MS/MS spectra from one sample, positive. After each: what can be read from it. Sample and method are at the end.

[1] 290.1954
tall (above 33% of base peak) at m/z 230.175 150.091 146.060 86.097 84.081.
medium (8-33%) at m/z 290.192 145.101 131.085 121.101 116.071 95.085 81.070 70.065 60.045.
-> Ion formula probably C14H28NO5+. Another ion of the same compound would help confirm this. (p = 0.72). Elutes at 2.2 min.
Annotated peaks: 230.175 C12H24NO3+ loss of C2H4O2; 150.091 C9H12NO+ loss of C5H16O4; 146.060 C9H8NO+ loss of C5H20O4; 145.101 C11H13+ loss of C3H15NO5; 131.085 C10H11+ loss of C4H17NO5; 116.071 C5H10NO2+ loss of C9H18O3; 95.085 C7H11+ loss of C7H17NO5; 86.097 C5H12N+; 84.081 C5H10N+; 81.070 C6H9+; 70.065 C4H8N+; 60.045 C2H6NO+

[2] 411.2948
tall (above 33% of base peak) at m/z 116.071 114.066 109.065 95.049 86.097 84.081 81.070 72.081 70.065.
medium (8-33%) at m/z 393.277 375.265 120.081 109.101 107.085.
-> Ion formula probably C21H39N4O4+. Another ion of the same compound would help confirm this. (p = 0.68). Elutes at 2.2 min.
Annotated peaks: 120.081 C8H10N+; 116.071 C5H10NO2+; 114.066 C4H8N3O+; 109.101 C8H13+; 109.065 C7H9O+; 107.085 C8H11+; 95.049 C6H7O+; 86.097 C5H12N+; 84.081 C5H10N+; 81.070 C6H9+; 72.081 C4H10N+; 70.065 C4H8N+

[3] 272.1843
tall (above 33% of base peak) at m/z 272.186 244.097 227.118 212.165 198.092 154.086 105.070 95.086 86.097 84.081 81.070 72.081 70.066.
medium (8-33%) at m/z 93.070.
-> Ion formula probably C14H26NO4+. (p = 0.53). Elutes at 2.3 min.
Annotated peaks: 272.186 C14H26NO4+ precursor; 212.165 C12H22NO2+ loss of C2H4O2; 154.086 C8H12NO2+ loss of C6H14O2; 105.070 C8H9+ loss of C6H17NO4; 95.086 C7H11+ loss of C7H15NO4; 93.070 C7H9+ loss of C7H17NO4; 86.097 C5H12N+ loss of C9H14O4; 84.081 C5H10N+ loss of C9H16O4; 81.070 C6H9+ loss of C8H17NO4; 72.081 C4H10N+; 70.066 C4H8N+

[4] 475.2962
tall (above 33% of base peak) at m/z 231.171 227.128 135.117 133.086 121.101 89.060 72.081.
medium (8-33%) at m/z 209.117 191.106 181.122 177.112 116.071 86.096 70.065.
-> By mass alone: 135.117 C10H15+, 116.071 C5H10NO2+, 89.060 C4H9O2+, 86.096 C5H12N+, 72.081 C4H10N+, 70.065 C4H8N+. No formula scored well. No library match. Elutes at 2.2 min.

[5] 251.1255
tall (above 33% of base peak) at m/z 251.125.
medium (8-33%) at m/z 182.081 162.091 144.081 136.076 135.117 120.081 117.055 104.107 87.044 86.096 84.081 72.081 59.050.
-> By mass alone: 144.081 C10H10N+, 135.117 C10H15+, 120.081 C8H10N+, 117.055 C5H9O3+, 104.107 C5H14NO+, 87.044 C4H7O2+, 86.096 C5H12N+, 84.081 C5H10N+, 72.081 C4H10N+, 59.050 C3H7O+. No formula scored well. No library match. Elutes at 2.2 min.

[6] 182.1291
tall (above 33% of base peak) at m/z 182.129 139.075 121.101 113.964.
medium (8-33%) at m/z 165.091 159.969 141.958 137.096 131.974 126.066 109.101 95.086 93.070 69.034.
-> Ion C9H16N3O+, likely [M+H]+ of C9H15N3O; structure open. Elutes at 2.2 min.

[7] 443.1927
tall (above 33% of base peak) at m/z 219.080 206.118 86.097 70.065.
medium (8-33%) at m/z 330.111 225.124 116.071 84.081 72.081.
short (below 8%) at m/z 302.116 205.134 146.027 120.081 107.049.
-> Ion formula probably C25H28N2NaO4+. Another ion of the same compound would help confirm this. (p = 0.53). Elutes at 2.2 min.
Annotated peaks: 219.080 C16H11O+; 206.118 C12H16NO2+; 205.134 C12H17N2O+; 120.081 C8H10N+; 116.071 C5H10NO2+; 107.049 C7H7O+; 86.097 C5H12N+; 84.081 C5H10N+; 72.081 C4H10N+; 70.065 C4H8N+

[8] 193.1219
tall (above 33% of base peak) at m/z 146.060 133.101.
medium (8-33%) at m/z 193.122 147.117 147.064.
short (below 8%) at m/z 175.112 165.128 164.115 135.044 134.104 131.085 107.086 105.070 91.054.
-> Ion formula probably C12H17O2+. Some main peaks are unassigned, so the spectrum may be mixed. Elutes at 2.2 min.

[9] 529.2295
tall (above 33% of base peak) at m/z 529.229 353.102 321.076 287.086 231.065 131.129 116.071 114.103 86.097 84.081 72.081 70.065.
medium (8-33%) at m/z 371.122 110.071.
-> Ion C26H33N4O8+, likely [M+H]+ of C26H32N4O8; structure open. This scan alone may not settle the call. (p = 0.82). Elutes at 2.2 min.
Annotated peaks: 529.229 C26H33N4O8+ precursor; 371.122 C19H19N2O6+ loss of C7H14N2O2; 353.102 C20H17O6+ loss of C6H16N4O2; 321.076 C19H13O5+; 131.129 C5H15N4+; 116.071 C5H10NO2+; 114.103 C5H12N3+; 110.071 C5H8N3+; 86.097 C5H12N+; 84.081 C5H10N+; 72.081 C4H10N+; 70.065 C4H8N+
Structure candidates for C26H32N4O8 [M+H]+, most likely first: NC(Cc1ccccc1)C(=O)NC(CCC(=O)O)C(=O)NC(CO)C(=O)NC(Cc1ccccc1)C(=O)O (in silico), p=0.17; not listed, p=0.83

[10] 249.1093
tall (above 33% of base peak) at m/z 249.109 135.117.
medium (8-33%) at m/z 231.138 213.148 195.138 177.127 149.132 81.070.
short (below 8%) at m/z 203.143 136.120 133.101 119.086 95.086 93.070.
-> By mass alone: 149.132 C11H17+, 135.117 C10H15+, 119.086 C9H11+, 95.086 C7H11+, 93.070 C7H9+, 81.070 C6H9+. No formula scored well. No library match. Elutes at 2.2 min.

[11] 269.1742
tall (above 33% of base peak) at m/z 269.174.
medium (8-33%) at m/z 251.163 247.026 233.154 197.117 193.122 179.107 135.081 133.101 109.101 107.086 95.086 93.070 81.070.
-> Neutral losses: H2O to 251.163, 2 H2O to 233.154. By mass alone: 135.081 C9H11O+, 109.101 C8H13+, 107.086 C8H11+, 95.086 C7H11+, 93.070 C7H9+, 81.070 C6H9+. No formula scored well. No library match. Elutes at 2.2 min.

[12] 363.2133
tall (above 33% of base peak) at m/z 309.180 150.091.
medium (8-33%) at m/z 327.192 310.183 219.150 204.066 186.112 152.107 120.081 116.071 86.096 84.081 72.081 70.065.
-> Ion C16H31N2O7+, likely [M+H]+ of C16H30N2O7; structure open. (p = 0.72). Elutes at 2.2 min.
Annotated peaks: 327.192 C16H27N2O5+ loss of 2 H2O; 309.180 C16H25N2O4+ loss of 3 H2O; 219.150 C13H19N2O+ loss of C3H12O6; 186.112 C9H16NO3+ loss of C7H15NO4; 152.107 C9H14NO+; 150.091 C9H12NO+; 120.081 C8H10N+; 116.071 C5H10NO2+; 86.096 C5H12N+; 84.081 C5H10N+; 72.081 C4H10N+; 70.065 C4H8N+

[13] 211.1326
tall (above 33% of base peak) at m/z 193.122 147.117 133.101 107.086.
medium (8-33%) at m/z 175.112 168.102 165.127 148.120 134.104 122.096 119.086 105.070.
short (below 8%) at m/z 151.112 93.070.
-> A weak lead: FA 12:3;O, C12H18O3, [M+H]+. (p = 0.52). Elutes at 2.1 min.
Annotated peaks: 193.122 C12H17O2+ loss of H2O; 175.112 C12H15O+ loss of 2 H2O; 165.127 C11H17O+ loss of CH2O2; 151.112 C10H15O+ loss of C2H4O2; 147.117 C11H15+ loss of CH2O2 + H2O; 119.086 C9H11+ loss of C3H8O3; 107.086 C8H11+ loss of C4H8O3; 105.070 C8H9+ loss of C4H10O3; 93.070 C7H9+ loss of C5H10O3

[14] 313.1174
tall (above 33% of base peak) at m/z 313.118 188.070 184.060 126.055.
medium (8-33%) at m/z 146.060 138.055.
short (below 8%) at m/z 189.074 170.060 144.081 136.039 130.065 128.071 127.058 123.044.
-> [M+H]+ of C17H16N2O4; best candidate, uncertain: Calipyridone C, Cc1cc(O)cc(=O)n1C(Cc1c[nH]c2ccccc12)C(=O)O. (p = 0.51). Elutes at 2.2 min.
Annotated peaks: 313.118 C17H17N2O4+ precursor; 188.070 C11H10NO2+ loss of C6H7NO2; 184.060 C8H10NO4+ loss of C9H7N; 170.060 C11H8NO+ loss of C6H9NO3; 146.060 C9H8NO+ loss of C8H9NO3; 144.081 C10H10N+ loss of C7H7NO4; 138.055 C7H8NO2+ loss of C10H9NO2; 136.039 C7H6NO2+ loss of C10H11NO2; 130.065 C9H8N+ loss of C8H9NO4; 128.071 C6H10NO2+ loss of C11H7NO2; 126.055 C6H8NO2+ loss of C11H9NO2; 123.044 C7H7O2+ loss of C10H10N2O2
Structure candidates for C17H16N2O4 [M+H]+, most likely first: Calipyridone C, Cc1cc(O)cc(=O)n1C(Cc1c[nH]c2ccccc12)C(=O)O, p=0.51; 2-(2,6-dihydroxyanilino)-3-(1H-indol-3-yl)propanoic acid, O=C(O)C(Cc1c[nH]c2ccccc12)Nc1c(O)cccc1O, p=0.03; not listed, p=0.46

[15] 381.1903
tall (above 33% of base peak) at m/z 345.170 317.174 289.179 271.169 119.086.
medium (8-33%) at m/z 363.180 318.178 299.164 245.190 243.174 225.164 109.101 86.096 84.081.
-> Neutral losses: H2O to 363.180, 2 H2O to 345.170, CH2O2 + H2O to 317.174. By mass alone: 119.086 C9H11+, 109.101 C8H13+, 86.096 C5H12N+, 84.081 C5H10N+. No formula scored well. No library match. Elutes at 2.1 min.

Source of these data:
Source: Mus musculus
Acquired on: Q Exactive
Preparation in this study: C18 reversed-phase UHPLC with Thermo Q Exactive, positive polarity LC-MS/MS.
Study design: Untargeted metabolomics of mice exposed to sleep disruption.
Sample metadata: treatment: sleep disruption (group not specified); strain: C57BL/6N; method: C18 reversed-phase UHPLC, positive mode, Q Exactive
Title: ONR MouseStudy
MassIVE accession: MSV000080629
